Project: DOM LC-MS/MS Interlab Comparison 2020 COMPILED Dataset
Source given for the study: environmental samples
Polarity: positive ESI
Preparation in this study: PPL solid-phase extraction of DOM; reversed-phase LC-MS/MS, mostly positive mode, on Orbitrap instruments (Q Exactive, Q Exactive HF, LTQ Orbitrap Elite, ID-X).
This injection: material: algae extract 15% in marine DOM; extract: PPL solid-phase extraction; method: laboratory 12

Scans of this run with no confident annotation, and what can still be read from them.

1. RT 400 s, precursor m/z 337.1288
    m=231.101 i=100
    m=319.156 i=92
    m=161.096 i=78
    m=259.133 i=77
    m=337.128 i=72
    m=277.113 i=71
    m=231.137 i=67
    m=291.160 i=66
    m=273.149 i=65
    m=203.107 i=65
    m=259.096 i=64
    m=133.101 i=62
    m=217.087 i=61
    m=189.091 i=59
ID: Ion C17H21O7+, likely [M+H]+ of C17H20O7; structure open. Confidence 0.85.
Peak assignments: 161.096 C11H13O+ loss of C6H8O6; 189.091 C12H13O2+ loss of C5H8O5; 203.107 C13H15O2+ loss of C4H6O5; 217.087 C13H13O3+ loss of C4H8O4; 259.096 C15H15O4+ loss of C2H6O3; 259.133 C16H19O3+ loss of CH2O4; 337.128 C17H21O7+ (precursor)

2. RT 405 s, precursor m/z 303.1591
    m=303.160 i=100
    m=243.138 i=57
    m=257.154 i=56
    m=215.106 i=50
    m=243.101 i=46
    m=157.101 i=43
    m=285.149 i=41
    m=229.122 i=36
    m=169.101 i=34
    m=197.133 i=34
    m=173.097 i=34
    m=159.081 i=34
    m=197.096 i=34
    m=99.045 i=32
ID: Composition C18H23O4+; not identified further. May be an in-source fragment. Confidence 0.99.
Peak assignments: 99.045 C5H7O2+; 157.101 C12H13+ loss of C6H10O4; 159.081 C11H11O+ loss of C7H12O3; 169.101 C13H13+ loss of C5H10O4; 173.097 C12H13O+ loss of C6H10O3; 197.096 C14H13O+ loss of C4H10O3; 197.133 C15H17+ loss of C3H6O4; 257.154 C17H21O2+ loss of CH2O2; 285.149 C18H21O3+ loss of H2O; 303.160 C18H23O4+ (precursor)

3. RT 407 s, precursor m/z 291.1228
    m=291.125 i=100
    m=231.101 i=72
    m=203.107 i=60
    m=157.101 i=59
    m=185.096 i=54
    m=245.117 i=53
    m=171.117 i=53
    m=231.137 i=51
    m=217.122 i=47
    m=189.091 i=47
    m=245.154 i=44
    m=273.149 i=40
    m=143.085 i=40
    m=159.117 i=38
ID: Ion C16H19O5+, likely [M+H]+ of C16H18O5; structure open. Confidence 0.85.
Peak assignments: 143.085 C11H11+ loss of C5H8O5; 157.101 C12H13+ loss of C4H6O5; 159.117 C12H15+ loss of C4H4O5; 171.117 C13H15+ loss of C3H4O5; 185.096 C13H13O+ loss of C3H6O4; 203.107 C13H15O2+ loss of C3H4O3; 291.125 C16H19O5+ (precursor)

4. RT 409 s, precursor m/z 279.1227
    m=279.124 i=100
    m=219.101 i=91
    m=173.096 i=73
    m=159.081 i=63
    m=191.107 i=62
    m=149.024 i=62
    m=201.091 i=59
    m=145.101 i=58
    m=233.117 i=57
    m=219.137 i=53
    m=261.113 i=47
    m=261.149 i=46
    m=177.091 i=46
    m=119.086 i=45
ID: Composition C15H19O5+; not identified further. Confidence 1.00.
Peak assignments: 119.086 C9H11+ loss of C6H8O5; 145.101 C11H13+ loss of C4H6O5; 149.024 C8H5O3+ loss of C7H14O2; 159.081 C11H11O+ loss of C4H8O4; 173.096 C12H13O+ loss of C3H6O4; 177.091 C11H13O2+ loss of C4H6O3; 191.107 C12H15O2+ loss of C3H4O3; 201.091 C13H13O2+ loss of C2H6O3; 261.113 C15H17O4+ loss of H2O; 279.124 C15H19O5+ (precursor)

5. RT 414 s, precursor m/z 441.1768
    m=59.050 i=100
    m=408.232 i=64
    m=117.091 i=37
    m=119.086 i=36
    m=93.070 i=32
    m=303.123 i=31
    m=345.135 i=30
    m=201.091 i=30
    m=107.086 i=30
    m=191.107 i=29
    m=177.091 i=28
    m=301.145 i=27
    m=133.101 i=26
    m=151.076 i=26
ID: Ion C21H29O10+, likely [M+H]+ of C21H28O10; structure open. A better scan would help confirm this. Confidence 0.80.
Peak assignments: 59.050 C3H7O+; 93.070 C7H9+; 107.086 C8H11+; 117.091 C6H13O2+; 119.086 C9H11+; 151.076 C9H11O2+; 177.091 C11H13O2+; 191.107 C12H15O2+; 201.091 C13H13O2+; 301.145 C18H21O4+ loss of C3H8O6; 303.123 C17H19O5+ loss of C4H10O5; 345.135 C19H21O6+ loss of C2H8O4

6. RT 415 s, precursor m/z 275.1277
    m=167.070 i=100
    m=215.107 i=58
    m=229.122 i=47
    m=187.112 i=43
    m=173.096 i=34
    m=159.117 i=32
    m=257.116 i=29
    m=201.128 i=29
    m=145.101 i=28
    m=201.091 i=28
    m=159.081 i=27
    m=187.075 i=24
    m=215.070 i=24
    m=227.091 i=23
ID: Mass differences fit CH2O2 to 229.122, C2H4O2 to 215.107, C2H2O3 to 201.128. By mass alone: 159.117 C12H15+, 145.101 C11H13+.

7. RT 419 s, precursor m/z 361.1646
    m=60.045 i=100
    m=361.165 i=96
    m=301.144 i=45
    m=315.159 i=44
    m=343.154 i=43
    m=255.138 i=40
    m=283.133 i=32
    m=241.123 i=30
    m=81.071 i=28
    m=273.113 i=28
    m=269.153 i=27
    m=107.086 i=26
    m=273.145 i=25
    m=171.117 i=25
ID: Ion C20H25O6+, likely [M+H]+ of C20H24O6; structure open. Confidence 0.87.
Peak assignments: 81.071 C6H9+; 107.086 C8H11+; 171.117 C13H15+ loss of C7H10O6; 241.123 C16H17O2+ loss of C4H8O4; 255.138 C17H19O2+ loss of C3H6O4; 273.113 C16H17O4+ loss of C4H8O2; 283.133 C18H19O3+ loss of C2H6O3; 301.144 C18H21O4+ loss of C2H4O2; 343.154 C20H23O5+ loss of H2O; 361.165 C20H25O6+ (precursor)

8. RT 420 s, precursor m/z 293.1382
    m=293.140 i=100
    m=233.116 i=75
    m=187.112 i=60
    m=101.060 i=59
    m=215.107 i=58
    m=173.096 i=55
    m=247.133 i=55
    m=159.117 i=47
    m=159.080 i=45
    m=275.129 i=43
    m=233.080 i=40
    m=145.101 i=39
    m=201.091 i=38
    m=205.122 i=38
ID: Composition C16H21O5+; not identified further. Confidence 1.00.
Peak assignments: 101.060 C5H9O2+ loss of C11H12O3; 145.101 C11H13+ loss of C5H8O5; 159.080 C11H11O+ loss of C5H10O4; 159.117 C12H15+ loss of C4H6O5; 173.096 C12H13O+ loss of C4H8O4; 187.112 C13H15O+ loss of C3H6O4; 201.091 C13H13O2+ loss of C3H8O3; 205.122 C13H17O2+ loss of C3H4O3; 215.107 C14H15O2+ loss of C2H6O3; 275.129 C16H19O4+ loss of H2O; 293.140 C16H21O5+ (precursor)

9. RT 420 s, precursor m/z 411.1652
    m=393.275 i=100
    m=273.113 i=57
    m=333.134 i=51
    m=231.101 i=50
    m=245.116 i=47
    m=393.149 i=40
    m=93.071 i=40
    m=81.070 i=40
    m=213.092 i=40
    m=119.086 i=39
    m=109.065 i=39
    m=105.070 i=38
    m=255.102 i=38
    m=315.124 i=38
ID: Ion C20H27O9+, likely [M+H]+ of C20H26O9; structure open. Confidence 0.87.
Peak assignments: 81.070 C6H9+; 93.071 C7H9+; 105.070 C8H9+; 109.065 C7H9O+; 119.086 C9H11+; 213.092 C14H13O2+ loss of C6H14O7; 273.113 C16H17O4+ loss of C4H10O5; 315.124 C18H19O5+ loss of C2H8O4; 333.134 C18H21O6+ loss of C2H6O3

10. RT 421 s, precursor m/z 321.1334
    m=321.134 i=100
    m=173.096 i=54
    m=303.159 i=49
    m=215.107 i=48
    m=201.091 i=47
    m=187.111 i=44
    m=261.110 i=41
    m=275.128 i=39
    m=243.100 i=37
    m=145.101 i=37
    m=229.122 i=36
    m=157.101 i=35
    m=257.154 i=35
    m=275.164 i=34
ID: Ion C17H21O6+, likely [M+H]+ of C17H20O6; structure open. Confidence 0.77.
Peak assignments: 145.101 C11H13+ loss of C6H8O6; 157.101 C12H13+ loss of C5H8O6; 173.096 C12H13O+ loss of C5H8O5; 187.111 C13H15O+ loss of C4H6O5; 201.091 C13H13O2+ loss of C4H8O4; 215.107 C14H15O2+ loss of C3H6O4; 229.122 C15H17O2+ loss of C2H4O4; 275.128 C16H19O4+ loss of CH2O2; 321.134 C17H21O6+ (precursor)

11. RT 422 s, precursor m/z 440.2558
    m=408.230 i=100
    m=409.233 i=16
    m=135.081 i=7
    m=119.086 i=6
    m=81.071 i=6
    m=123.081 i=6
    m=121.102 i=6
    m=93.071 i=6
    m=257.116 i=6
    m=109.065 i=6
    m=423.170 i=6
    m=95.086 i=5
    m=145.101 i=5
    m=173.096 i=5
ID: Mass differences fit CH4O to 408.230. By mass alone: 145.101 C11H13+, 135.081 C9H11O+, 119.086 C9H11+, 109.065 C7H9O+, 95.086 C7H11+, 93.071 C7H9+, 81.071 C6H9+. Tentative formulas, best first: C23H39NO5P+, score 0.35.

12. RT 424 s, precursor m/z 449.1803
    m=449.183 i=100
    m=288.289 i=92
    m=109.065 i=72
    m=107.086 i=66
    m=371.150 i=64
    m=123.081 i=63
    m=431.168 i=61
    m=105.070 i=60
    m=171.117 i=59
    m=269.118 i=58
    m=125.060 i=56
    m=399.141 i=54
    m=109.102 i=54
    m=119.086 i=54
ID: Ion formula probably C23H29O9+. Confidence 0.72.
Peak assignments: 105.070 C8H9+; 107.086 C8H11+; 109.065 C7H9O+; 109.102 C8H13+; 119.086 C9H11+; 125.060 C7H9O2+; 171.117 C13H15+; 269.118 C17H17O3+ loss of C6H12O6; 371.150 C21H23O6+ loss of C2H6O3; 449.183 C23H29O9+ (precursor)

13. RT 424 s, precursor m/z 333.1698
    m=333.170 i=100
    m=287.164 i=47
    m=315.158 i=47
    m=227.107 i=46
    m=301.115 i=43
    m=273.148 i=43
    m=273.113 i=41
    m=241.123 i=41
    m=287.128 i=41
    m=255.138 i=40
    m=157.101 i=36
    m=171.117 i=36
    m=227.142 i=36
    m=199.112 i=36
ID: Composition C19H25O5+; not identified further. Confidence 0.99.
Peak assignments: 157.101 C12H13+ loss of C7H12O5; 171.117 C13H15+ loss of C6H10O5; 199.112 C14H15O+ loss of C5H10O4; 227.107 C15H15O2+ loss of C4H10O3; 241.123 C16H17O2+ loss of C3H8O3; 255.138 C17H19O2+ loss of C2H6O3; 273.113 C16H17O4+ loss of C3H8O; 273.148 C17H21O3+ loss of C2H4O2; 287.128 C17H19O4+ loss of C2H6O; 333.170 C19H25O5+ (precursor)

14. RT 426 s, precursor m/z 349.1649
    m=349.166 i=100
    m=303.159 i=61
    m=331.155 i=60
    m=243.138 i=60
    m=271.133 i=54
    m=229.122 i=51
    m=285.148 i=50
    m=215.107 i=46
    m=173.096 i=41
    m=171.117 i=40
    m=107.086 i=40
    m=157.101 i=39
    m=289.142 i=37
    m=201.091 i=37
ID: Ion C19H25O6+, likely [M+H]+ of C19H24O6; structure open. Confidence 0.77.
Peak assignments: 107.086 C8H11+; 157.101 C12H13+ loss of C7H12O6; 171.117 C13H15+ loss of C6H10O6; 173.096 C12H13O+ loss of C7H12O5; 201.091 C13H13O2+ loss of C6H12O4; 215.107 C14H15O2+ loss of C5H10O4; 243.138 C16H19O2+ loss of C3H6O4; 271.133 C17H19O3+ loss of C2H6O3; 285.148 C18H21O3+ loss of CH2O2 + H2O; 303.159 C18H23O4+ loss of CH2O2; 331.155 C19H23O5+ loss of H2O; 349.166 C19H25O6+ (precursor)

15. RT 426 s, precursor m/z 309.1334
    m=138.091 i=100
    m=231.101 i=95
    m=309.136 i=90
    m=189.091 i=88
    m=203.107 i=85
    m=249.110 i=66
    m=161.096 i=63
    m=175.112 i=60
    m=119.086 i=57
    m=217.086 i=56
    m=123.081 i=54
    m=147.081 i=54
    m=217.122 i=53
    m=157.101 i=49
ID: Ion C16H21O6+, likely [M+H]+ of C16H20O6; structure open. Confidence 0.83.
Peak assignments: 119.086 C9H11+ loss of C7H10O6; 147.081 C10H11O+ loss of C6H10O5; 157.101 C12H13+ loss of C4H8O6; 161.096 C11H13O+ loss of C5H8O5; 175.112 C12H15O+ loss of C4H6O5; 189.091 C12H13O2+ loss of C4H8O4; 203.107 C13H15O2+ loss of C3H6O4; 217.086 C13H13O3+ loss of C3H8O3; 231.101 C14H15O3+ loss of C2H6O3; 309.136 C16H21O6+ (precursor)

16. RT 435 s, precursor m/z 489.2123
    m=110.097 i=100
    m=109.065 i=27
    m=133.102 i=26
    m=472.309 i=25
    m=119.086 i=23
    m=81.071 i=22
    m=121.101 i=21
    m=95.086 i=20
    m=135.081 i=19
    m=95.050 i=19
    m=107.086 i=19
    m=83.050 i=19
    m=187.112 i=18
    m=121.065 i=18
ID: Ion formula probably C26H33O9+. The call may need more than this one scan. Confidence 0.52.
Peak assignments: 81.071 C6H9+; 83.050 C5H7O+; 95.050 C6H7O+; 95.086 C7H11+; 107.086 C8H11+; 109.065 C7H9O+; 119.086 C9H11+; 121.065 C8H9O+; 135.081 C9H11O+; 187.112 C13H15O+

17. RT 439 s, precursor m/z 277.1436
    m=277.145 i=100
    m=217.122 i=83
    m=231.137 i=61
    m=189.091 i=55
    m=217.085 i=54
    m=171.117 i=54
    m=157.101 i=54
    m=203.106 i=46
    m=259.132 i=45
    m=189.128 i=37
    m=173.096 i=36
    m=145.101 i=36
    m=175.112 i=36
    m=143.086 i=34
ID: Composition C16H21O4+; not identified further. Confidence 1.00.
Peak assignments: 143.086 C11H11+ loss of C5H10O4; 145.101 C11H13+ loss of C5H8O4; 157.101 C12H13+ loss of C4H8O4; 171.117 C13H15+ loss of C3H6O4; 173.096 C12H13O+ loss of C4H8O3; 175.112 C12H15O+ loss of C4H6O3; 189.091 C12H13O2+ loss of C4H8O2; 189.128 C13H17O+ loss of C3H4O3; 277.145 C16H21O4+ (precursor)

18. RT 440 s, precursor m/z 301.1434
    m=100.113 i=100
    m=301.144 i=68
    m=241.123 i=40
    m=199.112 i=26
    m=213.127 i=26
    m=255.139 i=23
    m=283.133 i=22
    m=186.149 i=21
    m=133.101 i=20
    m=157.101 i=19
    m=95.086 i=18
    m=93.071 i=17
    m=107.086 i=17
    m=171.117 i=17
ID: Composition C18H21O4+; not identified further. Confidence 0.96.
Peak assignments: 93.071 C7H9+; 95.086 C7H11+; 107.086 C8H11+ loss of C10H10O4; 157.101 C12H13+ loss of C6H8O4; 171.117 C13H15+ loss of C5H6O4; 199.112 C14H15O+ loss of C4H6O3; 213.127 C15H17O+ loss of C3H4O3; 241.123 C16H17O2+ loss of C2H4O2; 255.139 C17H19O2+ loss of CH2O2; 283.133 C18H19O3+ loss of H2O; 301.144 C18H21O4+ (precursor)

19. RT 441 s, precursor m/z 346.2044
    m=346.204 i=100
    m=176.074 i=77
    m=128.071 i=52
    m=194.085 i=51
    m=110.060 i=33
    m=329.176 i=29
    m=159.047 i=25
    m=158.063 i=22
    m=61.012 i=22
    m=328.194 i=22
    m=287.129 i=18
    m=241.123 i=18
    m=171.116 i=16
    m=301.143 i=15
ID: Ion formula probably C17H32NO4S+. Confidence 0.56.
Peak assignments: 61.012 C2H5S+; 110.060 C6H8NO+; 128.071 C6H10NO2+; 158.063 C7H12NOS+ loss of C10H20O3; 159.047 C7H11O2S+ loss of C10H21NO2; 171.116 C13H15+ loss of C4H17NO4S; 176.074 C7H14NO2S+ loss of C10H18O2; 194.085 C7H16NO3S+ loss of C10H16O; 328.194 C17H30NO3S+ loss of H2O; 346.204 C17H32NO4S+ (precursor)

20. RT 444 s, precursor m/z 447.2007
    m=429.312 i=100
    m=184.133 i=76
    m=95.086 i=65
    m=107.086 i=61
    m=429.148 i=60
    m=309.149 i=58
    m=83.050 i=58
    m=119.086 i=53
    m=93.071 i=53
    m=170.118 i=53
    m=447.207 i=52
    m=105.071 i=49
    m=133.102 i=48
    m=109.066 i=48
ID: Composition C24H31O8+; not identified further. A better scan would help confirm this. Confidence 0.96.
Peak assignments: 83.050 C5H7O+; 93.071 C7H9+; 95.086 C7H11+; 105.071 C8H9+; 107.086 C8H11+; 109.066 C7H9O+; 119.086 C9H11+; 309.149 C20H21O3+ loss of C4H10O5; 447.207 C24H31O8+ (precursor)

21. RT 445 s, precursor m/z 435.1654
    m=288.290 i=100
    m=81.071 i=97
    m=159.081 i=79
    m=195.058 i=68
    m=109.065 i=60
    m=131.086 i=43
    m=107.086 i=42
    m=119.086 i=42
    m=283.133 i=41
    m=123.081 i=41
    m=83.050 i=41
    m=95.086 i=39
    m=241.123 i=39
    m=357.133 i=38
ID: Ion C22H27O9+, likely [M+H]+ of C22H26O9; structure open. Confidence 0.92.
Peak assignments: 81.071 C6H9+; 83.050 C5H7O+; 95.086 C7H11+; 107.086 C8H11+; 109.065 C7H9O+; 119.086 C9H11+; 131.086 C10H11+; 159.081 C11H11O+; 241.123 C16H17O2+ loss of C6H10O7; 283.133 C18H19O3+ loss of C4H8O6

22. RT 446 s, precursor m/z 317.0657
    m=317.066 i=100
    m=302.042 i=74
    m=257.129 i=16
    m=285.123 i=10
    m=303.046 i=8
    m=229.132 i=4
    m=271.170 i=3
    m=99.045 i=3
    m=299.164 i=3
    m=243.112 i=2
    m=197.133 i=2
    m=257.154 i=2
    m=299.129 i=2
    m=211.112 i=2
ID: Composition C16H13O7+; not identified further. A better scan would help confirm this. Confidence 0.97.
Peak assignments: 302.042 C15H10O7+•; 317.066 C16H13O7+ (precursor)

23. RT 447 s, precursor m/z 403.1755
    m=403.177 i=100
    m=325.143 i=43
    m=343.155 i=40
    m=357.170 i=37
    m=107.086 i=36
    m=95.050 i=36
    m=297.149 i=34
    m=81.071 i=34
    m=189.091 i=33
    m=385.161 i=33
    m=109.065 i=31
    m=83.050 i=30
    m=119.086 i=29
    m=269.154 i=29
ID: Ion C22H27O7+, likely [M+H]+ of C22H26O7; structure open. Confidence 0.86.
Peak assignments: 81.071 C6H9+; 83.050 C5H7O+; 95.050 C6H7O+; 107.086 C8H11+; 109.065 C7H9O+; 119.086 C9H11+; 189.091 C12H13O2+; 269.154 C18H21O2+ loss of C4H6O5; 297.149 C19H21O3+ loss of C3H6O4; 343.155 C20H23O5+ loss of C2H4O2; 357.170 C21H25O5+ loss of CH2O2; 403.177 C22H27O7+ (precursor)

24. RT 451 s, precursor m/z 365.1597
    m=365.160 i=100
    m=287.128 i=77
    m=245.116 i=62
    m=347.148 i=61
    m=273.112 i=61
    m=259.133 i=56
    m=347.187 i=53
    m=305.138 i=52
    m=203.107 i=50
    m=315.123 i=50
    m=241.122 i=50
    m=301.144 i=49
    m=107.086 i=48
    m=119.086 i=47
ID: Ion C19H25O7+, likely [M+H]+ of C19H24O7; structure open. Confidence 0.86.
Peak assignments: 107.086 C8H11+; 119.086 C9H11+; 203.107 C13H15O2+ loss of C6H10O5; 241.122 C16H17O2+ loss of C3H8O5; 259.133 C16H19O3+ loss of C3H6O4; 273.112 C16H17O4+ loss of C3H8O3; 287.128 C17H19O4+ loss of C2H6O3; 301.144 C18H21O4+ loss of CH2O2 + H2O; 305.138 C17H21O5+ loss of C2H4O2; 315.123 C18H19O5+ loss of CH6O2; 365.160 C19H25O7+ (precursor)

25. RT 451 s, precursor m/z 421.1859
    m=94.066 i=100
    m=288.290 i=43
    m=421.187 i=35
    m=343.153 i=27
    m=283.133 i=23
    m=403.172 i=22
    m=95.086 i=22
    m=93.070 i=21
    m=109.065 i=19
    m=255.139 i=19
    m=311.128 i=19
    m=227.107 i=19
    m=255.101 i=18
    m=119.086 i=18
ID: Ion C22H29O8+, likely [M+H]+ of C22H28O8; structure open. Confidence 0.91.
Peak assignments: 93.070 C7H9+; 95.086 C7H11+; 109.065 C7H9O+; 119.086 C9H11+; 227.107 C15H15O2+ loss of C7H14O6; 255.101 C16H15O3+ loss of C6H14O5; 255.139 C17H19O2+ loss of C5H10O6; 283.133 C18H19O3+ loss of C4H10O5; 311.128 C19H19O4+ loss of C3H10O4; 421.187 C22H29O8+ (precursor)

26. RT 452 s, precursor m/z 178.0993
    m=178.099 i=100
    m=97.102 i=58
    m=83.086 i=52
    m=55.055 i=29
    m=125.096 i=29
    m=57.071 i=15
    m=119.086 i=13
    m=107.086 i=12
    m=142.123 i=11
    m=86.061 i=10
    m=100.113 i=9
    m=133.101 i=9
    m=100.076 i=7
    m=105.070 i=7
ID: Ion C8H17ClNO+, likely [M+H]+ of C8H16ClNO; structure open. Confidence 0.86.
Possible structures for C8H16ClNO [M+H]+ (probability): 8-chlorooctanamide, NC(=O)CCCCCCCCl, p=0.34; 3-chlorooctanamide, CCCCCC(Cl)CC(N)=O, p=0.06; other, p=0.60
Peak assignments: 55.055 C4H7+ loss of C4H10ClNO; 57.071 C4H9+ loss of C4H8ClNO; 83.086 C6H11+ loss of C2H6ClNO; 86.061 C4H8NO+ loss of C4H9Cl; 97.102 C7H13+ loss of CH4ClNO; 100.076 C5H10NO+ loss of C3H7Cl; 100.113 C6H14N+ loss of C2H3ClO; 142.123 C8H16NO+ loss of HCl; 178.099 C8H17ClNO+ (precursor)

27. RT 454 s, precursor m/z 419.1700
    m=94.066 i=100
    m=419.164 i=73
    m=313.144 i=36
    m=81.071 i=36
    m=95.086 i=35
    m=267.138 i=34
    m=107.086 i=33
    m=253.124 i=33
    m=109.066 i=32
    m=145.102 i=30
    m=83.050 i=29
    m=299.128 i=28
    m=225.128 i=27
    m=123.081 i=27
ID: By mass alone: 145.102 C11H13+, 109.066 C7H9O+, 107.086 C8H11+, 95.086 C7H11+, 94.066 C6H8N+, 83.050 C5H7O+, 81.071 C6H9+.

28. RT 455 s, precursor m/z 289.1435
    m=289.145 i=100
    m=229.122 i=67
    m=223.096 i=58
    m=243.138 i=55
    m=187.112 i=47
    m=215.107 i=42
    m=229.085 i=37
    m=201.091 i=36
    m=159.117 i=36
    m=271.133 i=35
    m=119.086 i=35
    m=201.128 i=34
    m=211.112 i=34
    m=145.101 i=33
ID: Composition C17H21O4+; not identified further. Confidence 1.00.
Peak assignments: 119.086 C9H11+ loss of C8H10O4; 145.101 C11H13+ loss of C6H8O4; 159.117 C12H15+ loss of C5H6O4; 187.112 C13H15O+ loss of C4H6O3; 201.091 C13H13O2+ loss of C4H8O2; 201.128 C14H17O+ loss of C3H4O3; 211.112 C15H15O+ loss of C2H6O3; 215.107 C14H15O2+ loss of C3H6O2; 223.096 C12H15O4+ loss of C5H6; 243.138 C16H19O2+ loss of CH2O2; 271.133 C17H19O3+ loss of H2O; 289.145 C17H21O4+ (precursor)

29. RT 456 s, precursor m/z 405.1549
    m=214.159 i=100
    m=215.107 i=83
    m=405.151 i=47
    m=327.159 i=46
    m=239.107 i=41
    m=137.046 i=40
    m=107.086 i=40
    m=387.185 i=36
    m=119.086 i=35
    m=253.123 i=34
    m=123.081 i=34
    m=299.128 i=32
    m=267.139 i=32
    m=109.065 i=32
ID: By mass alone: 137.046 C5H5N4O+, 119.086 C9H11+, 109.065 C7H9O+, 107.086 C8H11+.
